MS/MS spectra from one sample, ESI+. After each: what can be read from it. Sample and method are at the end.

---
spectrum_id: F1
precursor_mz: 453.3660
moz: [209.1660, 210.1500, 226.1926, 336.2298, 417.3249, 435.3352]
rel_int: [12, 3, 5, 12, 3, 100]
Ranked ion formulas (unconfirmed): C26H49N2O4+ (score 0.25, explains 100%). Observed at 39.6 min.

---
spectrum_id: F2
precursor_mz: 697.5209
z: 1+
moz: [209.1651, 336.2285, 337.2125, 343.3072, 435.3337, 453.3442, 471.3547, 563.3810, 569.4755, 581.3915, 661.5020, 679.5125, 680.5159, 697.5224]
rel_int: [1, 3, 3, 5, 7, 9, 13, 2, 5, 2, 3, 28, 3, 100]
Tentatively NCCCCCCNC(=O)CCCCC(=O)NCCCCCCNC(=O)CCCCC(=O)NCCCCCCNC(=O)CCCCC(=O)O or a related isomer (C36H68N6O7, [M+H]+). Confidence 0.51. Observed at 41.5 min.
Ranked candidates for C36H68N6O7 [M+H]+: 27% NCCCCCCNC(=O)CCCCC(=O)NCCCCCCNC(=O)CCCCC(=O)NCCCCCCNC(=O)CCCCC(=O)O; 73% none of these
Peaks: 697.5224 precursor; 679.5125 C36H67N6O6+ (loss of H2O); 661.5020 C36H65N6O5+ (loss of 2 H2O); 581.3915 C30H53N4O7+; 471.3547 C24H47N4O5+; 453.3442 C24H45N4O4+; 343.3072 C18H39N4O2+; 336.2285 C18H30N3O3+; 209.1651 C12H21N2O+

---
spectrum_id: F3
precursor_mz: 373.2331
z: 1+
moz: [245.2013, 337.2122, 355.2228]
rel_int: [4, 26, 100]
Ion C18H33N2O6+, likely [M+H]+ of C18H32N2O6; structure open. Confidence 0.98. Observed at 41.8 min.
Ranked candidates for C18H32N2O6 [M+H]+: 23% O=C(O)CCCCC(=O)NCCCCCCNC(=O)CCCCC(=O)O; 13% O=C(O)CCCCCNC(=O)CCCCCNC(=O)CCCCC(=O)O (in silico); 64% none of these
Peaks: 355.2228 C18H31N2O5+ (loss of H2O); 337.2122 C18H29N2O4+ (loss of 2 H2O)

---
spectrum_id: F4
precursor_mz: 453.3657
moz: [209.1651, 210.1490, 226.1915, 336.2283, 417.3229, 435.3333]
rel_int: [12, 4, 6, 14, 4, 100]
Ranked ion formulas (unconfirmed): C26H49N2O4+ (score 0.37, explains 95%). Observed at 40.8 min.

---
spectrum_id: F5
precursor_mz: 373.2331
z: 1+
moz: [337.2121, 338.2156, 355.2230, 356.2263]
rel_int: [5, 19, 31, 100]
Tentative composition C18H33N2O6+. Some main peaks are unassigned, so the spectrum may be mixed. Observed at 38.2 min.

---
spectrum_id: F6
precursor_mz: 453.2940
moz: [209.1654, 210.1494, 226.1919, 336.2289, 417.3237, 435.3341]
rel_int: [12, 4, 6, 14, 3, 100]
Tentative composition C24H41N2O6+. This ion alone may not settle the call. Some main peaks are unassigned, so the spectrum may be mixed. Observed at 39.5 min.

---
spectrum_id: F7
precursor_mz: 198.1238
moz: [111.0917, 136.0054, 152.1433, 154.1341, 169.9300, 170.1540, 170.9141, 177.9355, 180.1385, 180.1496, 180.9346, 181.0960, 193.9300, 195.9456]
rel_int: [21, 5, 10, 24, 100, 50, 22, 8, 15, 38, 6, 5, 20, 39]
Tentative composition C9H16N3O2+. Some main peaks are unassigned, so the spectrum may be mixed. Observed at 38.0 min.

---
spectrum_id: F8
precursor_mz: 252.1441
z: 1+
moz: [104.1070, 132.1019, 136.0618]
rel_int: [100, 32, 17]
Ion C10H22NO6+, likely [M]+ of C10H22NO6; structure open. Confidence 0.79. Observed at 37.6 min.
Ranked candidates for C10H22NO6 [M]+: 20% C[N+](C)(C)CCOC(=O)C(O)C(O)C(O)CO (in silico); 80% none of these
Peaks: 132.1019 C6H14NO2+; 104.1070 C5H14NO+

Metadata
Source given for the study: environmental samples
Instrument: LTQ Orbitrap Velos Pro
Preparation in this study: Filtered stream water, nano-HPLC on in-house C18 column (ACN/water/formic acid gradient), LTQ Orbitrap Velos Pro, positive ESI, data-dependent top 5 CID MS2.
Study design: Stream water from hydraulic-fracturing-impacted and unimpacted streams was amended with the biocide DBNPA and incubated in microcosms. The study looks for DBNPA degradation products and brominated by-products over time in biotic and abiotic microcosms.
Time: day 14
Microcosm type: biotic
Treatment: DBNPA biocide
Health: hydraulic fracturing impacted
Material: stream water
Setting: Alex Branch stream
Title: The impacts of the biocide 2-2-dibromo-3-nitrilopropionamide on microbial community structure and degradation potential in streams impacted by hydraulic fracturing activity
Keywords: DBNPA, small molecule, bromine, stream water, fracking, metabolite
